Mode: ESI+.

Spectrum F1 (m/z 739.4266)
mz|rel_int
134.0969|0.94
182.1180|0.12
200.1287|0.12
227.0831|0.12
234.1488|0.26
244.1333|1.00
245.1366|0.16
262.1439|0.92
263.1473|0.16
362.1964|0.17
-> Low-mass fragments fit 134.0969 C9H12N+. No formula scored well. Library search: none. Retention 919 s.

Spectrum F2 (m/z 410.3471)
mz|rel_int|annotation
57.0710|0.17|C4H9+
71.0866|0.22|C5H11+
85.1021|0.22|C6H13+
89.0606|1.00|
100.1129|0.06|
133.0865|0.47|
155.0703|0.10|C8H11O3+
177.1125|0.08|
183.0656|0.12|
239.1490|0.09|C10H23O6+
-> [M+NH4]+ of C21H44O6; a weak lead is 2-[2-[2-[2-(2-undecoxyethoxy)ethoxy]ethoxy]ethoxy]ethanol, CCCCCCCCCCCOCCOCCOCCOCCOCCO or something close to it. (p = 0.55). Retention 920 s.
Structure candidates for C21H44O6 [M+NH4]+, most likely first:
- 2-[2-[2-[2-(2-undecoxyethoxy)ethoxy]ethoxy]ethoxy]ethanol, CCCCCCCCCCCOCCOCCOCCOCCOCCO 55%
- CC(C)CCCCCCCCOCCOCCOCCOCCOCCO 6%
- CCCCCCCC(C)CCOCCOCCOCCOCCOCCO 5%
- CCC(C)CCCCCCCOCCOCCOCCOCCOCCO 5%
- none of these 29%

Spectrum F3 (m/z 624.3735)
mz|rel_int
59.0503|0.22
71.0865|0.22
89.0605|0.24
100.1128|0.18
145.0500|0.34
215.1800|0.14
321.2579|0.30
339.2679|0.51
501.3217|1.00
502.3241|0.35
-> Low-mass fragments fit 100.1128 C6H14N+, 89.0605 C4H9O2+, 71.0865 C5H11+, 59.0503 C3H7O+. Often a marker: 89.0605 (polyethylene glycol unit); isomers are possible. No formula scored well. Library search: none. Retention 921 s.

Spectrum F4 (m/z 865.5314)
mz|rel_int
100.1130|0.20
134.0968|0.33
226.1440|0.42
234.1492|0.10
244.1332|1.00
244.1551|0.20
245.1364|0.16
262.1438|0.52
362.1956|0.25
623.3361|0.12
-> Low-mass fragments fit 134.0968 C9H12N+, 100.1130 C6H14N+. No formula scored well. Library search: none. Retention 921 s.

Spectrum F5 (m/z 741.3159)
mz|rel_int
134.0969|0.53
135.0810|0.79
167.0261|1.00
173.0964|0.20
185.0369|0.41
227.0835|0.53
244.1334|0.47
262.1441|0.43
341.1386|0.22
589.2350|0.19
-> Low-mass fragments fit 134.0969 C9H12N+. No formula scored well. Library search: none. Retention 921 s.

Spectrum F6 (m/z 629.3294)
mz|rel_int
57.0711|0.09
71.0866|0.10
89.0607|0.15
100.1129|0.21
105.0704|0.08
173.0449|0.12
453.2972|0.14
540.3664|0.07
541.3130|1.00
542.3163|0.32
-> Neutral losses: C6H8O6 to 453.2972. Low-mass fragments fit 105.0704 C8H9+, 100.1129 C6H14N+, 89.0607 C4H9O2+, 71.0866 C5H11+, 57.0711 C4H9+. No formula scored well. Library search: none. Retention 921 s.

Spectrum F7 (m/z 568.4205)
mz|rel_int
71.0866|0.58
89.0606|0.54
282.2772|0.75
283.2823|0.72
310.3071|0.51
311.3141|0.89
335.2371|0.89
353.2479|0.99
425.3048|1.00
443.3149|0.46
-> Best ion formula, uncertain: C32H58NO7+. Retention 922 s.

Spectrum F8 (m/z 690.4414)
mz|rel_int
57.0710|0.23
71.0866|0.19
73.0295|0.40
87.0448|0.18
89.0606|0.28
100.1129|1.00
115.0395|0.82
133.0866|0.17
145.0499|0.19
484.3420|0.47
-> Low-mass fragments fit 115.0395 C5H7O3+, 100.1129 C6H14N+, 89.0606 C4H9O2+, 87.0448 C4H7O2+, 73.0295 C3H5O2+, 71.0866 C5H11+, 57.0710 C4H9+. Often a marker: 89.0606 (polyethylene glycol unit); isomers are possible. Ranked ion formulas (unconfirmed): C35H64NO12+ (100% of fragment height). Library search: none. Retention 922 s.

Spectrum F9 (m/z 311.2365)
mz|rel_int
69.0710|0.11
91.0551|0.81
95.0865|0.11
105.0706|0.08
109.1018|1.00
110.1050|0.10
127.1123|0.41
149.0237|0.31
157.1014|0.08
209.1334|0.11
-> Ranked ion formulas (unconfirmed): C22H31O+ (82% of fragment height). Assuming C22H31O+: fragments: 209.1334 C16H17+, 157.1014 C12H13+, 127.1123 C8H15O+, 109.1018 C8H13+, 105.0706 C8H9+, 95.0865 C7H11+, 91.0551 C7H7+, 69.0710 C5H9+. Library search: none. Retention 922 s.

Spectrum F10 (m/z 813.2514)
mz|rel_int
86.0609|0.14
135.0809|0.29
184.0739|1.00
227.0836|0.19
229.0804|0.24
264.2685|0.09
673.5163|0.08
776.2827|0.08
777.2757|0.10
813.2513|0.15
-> Low-mass fragments fit 86.0609 C4H8NO+. No formula scored well. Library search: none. Retention 923 s.

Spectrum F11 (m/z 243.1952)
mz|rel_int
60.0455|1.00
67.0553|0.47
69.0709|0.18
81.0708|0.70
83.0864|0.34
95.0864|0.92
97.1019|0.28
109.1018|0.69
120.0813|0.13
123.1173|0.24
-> Low-mass fragments fit 123.1173 C9H15+, 109.1018 C8H13+, 97.1019 C7H13+, 95.0864 C7H11+, 83.0864 C6H11+, 81.0708 C6H9+, 69.0709 C5H9+, 67.0553 C5H7+. No formula scored well. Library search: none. Retention 923 s.

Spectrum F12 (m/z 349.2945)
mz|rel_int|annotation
57.0711|0.25|C4H9+
71.0866|0.31|C5H11+
73.0656|0.06|C4H9O+
85.1020|0.25|C6H13+
89.0606|1.00|
105.0705|0.07|C8H9+
107.0713|0.08|C4H11O3+
115.0758|0.14|C6H11O2+
133.0866|0.30|
227.2007|0.08|
-> [M+H]+ of C19H40O5; a weak lead is 2-[2-[2-(2-undecoxyethoxy)ethoxy]ethoxy]ethanol, CCCCCCCCCCCOCCOCCOCCOCCO or something close to it. (p = 0.70). Retention 925 s.
Structure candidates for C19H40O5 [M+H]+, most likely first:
- 2-[2-[2-(2-undecoxyethoxy)ethoxy]ethoxy]ethanol, CCCCCCCCCCCOCCOCCOCCOCCO 70%
- none of these 30%

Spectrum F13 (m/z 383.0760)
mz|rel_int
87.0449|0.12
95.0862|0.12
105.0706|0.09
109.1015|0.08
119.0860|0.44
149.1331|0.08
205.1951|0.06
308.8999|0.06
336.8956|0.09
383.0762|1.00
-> Best ion formula, uncertain: C20H15O8+. This scan alone may not settle the call. Retention 925 s.

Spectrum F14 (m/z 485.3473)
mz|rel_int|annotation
57.0710|0.19|C4H9+
71.0866|0.43|C5H11+
85.1021|0.28|C6H13+
89.0606|1.00|
100.1130|0.24|
121.0654|0.41|C8H9O+
133.0866|0.41|
165.0913|0.25|C10H13O2+
247.2061|0.24|C17H27O+
291.2321|0.16|C19H31O2+
-> [M+H]+ of C27H48O7; a weak lead is CCCCCCCCCc1ccc(OCCOCCOCCOCCOCCOCCO)cc1 or something close to it. (p = 0.52). Retention 926 s.
Structure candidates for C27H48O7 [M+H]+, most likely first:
- CCCCCCCCCc1ccc(OCCOCCOCCOCCOCCOCCO)cc1 37%
- CCCCCCCCCc1ccccc1OCCOCCOCCOCCOCCOCCO 5%
- CCCCCCC(C)(C)c1ccc(OCCOCCOCCOCCOCCOCCO)cc1 4%
- none of these 54%

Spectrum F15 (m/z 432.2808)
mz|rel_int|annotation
87.0449|0.10|C4H7O2+
89.0606|1.00|C4H9O2+
95.0864|0.10|C7H11+
101.0604|0.10|C5H9O2+
109.1017|0.11|C8H13+
115.0758|0.11|C6H11O2+
133.0864|0.59|C6H13O3+
143.0705|0.11|
177.1127|0.12|C8H17O4+
229.0683|0.19|
-> [M+NH4]+ of C18H38O10; a weak lead is Nonaethylene glycol, OCCOCCOCCOCCOCCOCCOCCOCCOCCO or something close to it. This scan alone may not settle the call. (p = 0.67). Retention 926 s.
Structure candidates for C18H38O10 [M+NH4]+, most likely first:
- Nonaethylene glycol, OCCOCCOCCOCCOCCOCCOCCOCCOCCO 30%
- none of these 70%

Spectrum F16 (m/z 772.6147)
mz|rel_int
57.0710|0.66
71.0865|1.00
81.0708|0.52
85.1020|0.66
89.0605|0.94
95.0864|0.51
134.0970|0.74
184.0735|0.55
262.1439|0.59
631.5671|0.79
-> Low-mass fragments fit 134.0970 C9H12N+, 95.0864 C7H11+, 89.0605 C4H9O2+, 85.1020 C6H13+, 81.0708 C6H9+, 71.0865 C5H11+, 57.0710 C4H9+. Often a marker: 89.0605 (polyethylene glycol unit); isomers are possible. No formula scored well. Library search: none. Retention 926 s.

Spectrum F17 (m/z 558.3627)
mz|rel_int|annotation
71.0866|0.68|C5H11+
73.0294|0.40|C3H5O2+
85.1020|0.44|C6H13+
87.0449|0.41|C4H7O2+
89.0606|0.67|C4H9O2+
115.0394|0.45|C5H7O3+
121.0654|0.48|C8H9O+
133.0865|0.40|C6H13O3+
145.0498|1.00|C6H9O4+
165.0913|0.42|C10H13O2+
-> Best ion formula, uncertain: C29H52NO9+. (p = 0.56). Retention 927 s.

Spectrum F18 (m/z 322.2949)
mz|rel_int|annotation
57.0710|0.18|C4H9+
71.0866|0.24|C5H11+
85.1020|0.21|C6H13+
87.0450|0.08|C4H7O2+
89.0606|1.00|
107.0710|0.06|C4H11O3+
115.0759|0.08|C6H11O2+
133.0865|0.23|
143.0708|0.17|
151.0968|0.40|C6H15O4+
-> Likely 2-[2-(2-undecoxyethoxy)ethoxy]ethanol, CCCCCCCCCCCOCCOCCOCCO or a close isomer (C17H36O4, [M+NH4]+). Class: Organooxygen compounds. (p = 0.70). Retention 928 s.
Structure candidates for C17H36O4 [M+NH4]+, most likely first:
- 2-[2-(2-undecoxyethoxy)ethoxy]ethanol, CCCCCCCCCCCOCCOCCOCCO 70%
- none of these 30%

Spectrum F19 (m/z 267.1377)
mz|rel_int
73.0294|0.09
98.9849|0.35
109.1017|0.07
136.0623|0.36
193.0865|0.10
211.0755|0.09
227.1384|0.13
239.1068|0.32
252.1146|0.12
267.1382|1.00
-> Neutral losses: C2H4 to 239.1068, C4H8 to 211.0755. Low-mass fragments fit 109.1017 C8H13+, 73.0294 C3H5O2+. No formula scored well. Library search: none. Retention 928 s.

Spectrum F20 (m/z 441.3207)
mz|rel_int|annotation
57.0710|0.21|C4H9+
71.0866|0.58|C5H11+
85.1022|0.30|C6H13+
87.0449|0.35|C4H7O2+
89.0606|1.00|
121.0653|0.58|C8H9O+
133.0864|0.42|
143.0706|0.31|
165.0912|0.35|C10H13O2+
247.2056|0.20|C17H27O+
-> [M+H]+ of C25H44O6; a weak lead is CCCCCCCCCc1ccc(OCCOCCOCCOCCOCCO)cc1 or something close to it. (p = 0.52). Retention 929 s.
Structure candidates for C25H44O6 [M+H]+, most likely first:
- CCCCCCCCCc1ccc(OCCOCCOCCOCCOCCO)cc1 41%
- none of these 59%

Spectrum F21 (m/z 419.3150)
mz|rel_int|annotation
57.0711|0.37|C4H9+
71.0866|0.89|C5H11+
73.0658|0.30|C4H9O+
85.1021|0.51|C6H13+
105.0706|0.63|C8H9+
149.0236|1.00|C8H5O3+
153.0548|0.23|C8H9O3+
225.1121|0.17|C12H17O4+
376.2596|0.62|
377.2636|0.09|
-> Best ion formula, uncertain: C26H43O4+. (p = 0.66). Retention 930 s.
Structure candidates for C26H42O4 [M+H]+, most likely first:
- Maxacalcitol, C=C1C(=CC=C2CCCC3(C)C2CCC3C(C)OCCC(C)(C)O)CC(O)CC1O 32%
- bis(4,5-dimethylheptyl) benzene-1,2-dicarboxylate, CCC(C)C(C)CCCOC(=O)c1ccccc1C(=O)OCCCC(C)C(C)CC 6%
- bis(4,6-dimethylheptyl) benzene-1,2-dicarboxylate, CC(C)CC(C)CCCOC(=O)c1ccccc1C(=O)OCCCC(C)CC(C)C 3%
- Diisononyl phthalate, CC(C)CCCCCCOC(=O)c1ccccc1C(=O)OCCCCCCC(C)C 3%
- none of these 56%

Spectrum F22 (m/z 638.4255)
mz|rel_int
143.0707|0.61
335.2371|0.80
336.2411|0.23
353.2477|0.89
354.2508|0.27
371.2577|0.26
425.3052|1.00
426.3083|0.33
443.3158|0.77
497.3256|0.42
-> No formula scored well. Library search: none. Retention 930 s.

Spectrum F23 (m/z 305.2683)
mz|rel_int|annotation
57.0710|0.28|C4H9+
71.0866|0.26|C5H11+
73.0659|0.07|C4H9O+
85.1021|0.21|C6H13+
89.0606|1.00|
101.0605|0.11|C5H9O2+
105.0705|0.12|C8H9+
133.0864|0.13|
143.0706|0.10|
151.0968|0.11|C6H15O4+
-> [M+H]+ of C17H36O4; a weak lead is 2-[2-(2-undecoxyethoxy)ethoxy]ethanol, CCCCCCCCCCCOCCOCCOCCO or something close to it. Class: Organooxygen compounds. (p = 0.68). Retention 930 s.
Structure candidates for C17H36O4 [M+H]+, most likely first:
- 2-[2-(2-undecoxyethoxy)ethoxy]ethanol, CCCCCCCCCCCOCCOCCOCCO 68%
- 2-[2-[2-(2-methyldecoxy)ethoxy]ethoxy]ethanol, CCCCCCCCC(C)COCCOCCOCCO 4%
- none of these 28%

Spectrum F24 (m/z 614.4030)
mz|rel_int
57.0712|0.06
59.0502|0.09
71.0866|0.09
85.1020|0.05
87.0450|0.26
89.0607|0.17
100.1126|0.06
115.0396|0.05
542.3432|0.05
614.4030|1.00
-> Low-mass fragments fit 115.0396 C5H7O3+, 100.1126 C6H14N+, 89.0607 C4H9O2+, 87.0450 C4H7O2+, 85.1020 C6H13+, 71.0866 C5H11+, 59.0502 C3H7O+, 57.0712 C4H9+. Often a marker: 89.0607 (polyethylene glycol unit); isomers are possible. No formula scored well. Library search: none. Retention 932 s.

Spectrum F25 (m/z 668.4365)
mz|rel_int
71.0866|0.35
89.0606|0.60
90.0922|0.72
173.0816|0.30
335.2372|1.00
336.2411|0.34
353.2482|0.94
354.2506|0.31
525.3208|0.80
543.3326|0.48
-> Low-mass fragments fit 90.0922 C4H12NO+, 89.0606 C4H9O2+, 71.0866 C5H11+. Often a marker: 89.0606 (polyethylene glycol unit); isomers are possible. No formula scored well. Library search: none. Retention 932 s.

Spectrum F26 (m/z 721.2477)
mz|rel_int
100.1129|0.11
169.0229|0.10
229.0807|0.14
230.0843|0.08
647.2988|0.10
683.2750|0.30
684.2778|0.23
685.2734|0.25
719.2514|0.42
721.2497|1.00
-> Neutral losses: HCl to 685.2734. Low-mass fragments fit 100.1129 C6H14N+. No formula scored well. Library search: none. Retention 933 s.

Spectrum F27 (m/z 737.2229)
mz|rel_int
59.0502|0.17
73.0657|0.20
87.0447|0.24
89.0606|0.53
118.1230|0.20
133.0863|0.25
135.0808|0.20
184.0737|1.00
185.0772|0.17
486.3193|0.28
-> Low-mass fragments fit 118.1230 C6H16NO+, 89.0606 C4H9O2+, 87.0447 C4H7O2+, 73.0657 C4H9O+, 59.0502 C3H7O+. Often a marker: 89.0606 (polyethylene glycol unit); isomers are possible. No formula scored well. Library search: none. Retention 933 s.

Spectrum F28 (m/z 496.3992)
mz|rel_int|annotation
57.0710|0.07|C4H9+
71.0865|0.11|C5H11+
73.0294|0.07|C3H5O2+
83.0865|0.07|C6H11+
85.1020|0.08|C6H13+
87.0449|0.10|C4H7O2+
89.0606|0.19|
100.1129|1.00|C6H14N+
336.8030|0.11|
426.7975|0.07|
-> Best ion formula, uncertain: C29H54NO5+. (p = 0.53). Retention 934 s.

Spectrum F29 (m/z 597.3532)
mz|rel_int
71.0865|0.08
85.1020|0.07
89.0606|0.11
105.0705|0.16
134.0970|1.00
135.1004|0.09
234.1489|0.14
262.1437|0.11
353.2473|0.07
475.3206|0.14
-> Low-mass fragments fit 134.0970 C9H12N+, 105.0705 C8H9+, 89.0606 C4H9O2+, 85.1020 C6H13+, 71.0865 C5H11+. Ranked ion formulas (unconfirmed): C34H49N2O7+ (92% of fragment height). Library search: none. Retention 934 s.

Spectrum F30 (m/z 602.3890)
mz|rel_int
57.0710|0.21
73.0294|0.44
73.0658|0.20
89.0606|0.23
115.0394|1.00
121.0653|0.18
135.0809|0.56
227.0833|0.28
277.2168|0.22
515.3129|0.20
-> Ranked ion formulas (unconfirmed): C31H56NO10+ (94% of fragment height). Assuming C31H56NO10+: peaks explained: 277.2168 C18H29O2+, 135.0809 C9H11O+, 121.0653 C8H9O+, 115.0394 C5H7O3+, 89.0606 C4H9O2+, 73.0658 C4H9O+, 73.0294 C3H5O2+, 57.0710 C4H9+. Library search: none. Retention 935 s.

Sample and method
Source: Fusarium fujikuroi
Mass spectrometer: Q Exactive
This injection: medium: high-nitrogen ICI medium (60 mM NH4NO3); treatment: conditioned medium of R. solanacearum ΔrmyA mutant (no ralsolamycin); material: culture extract
Title: Fusarium
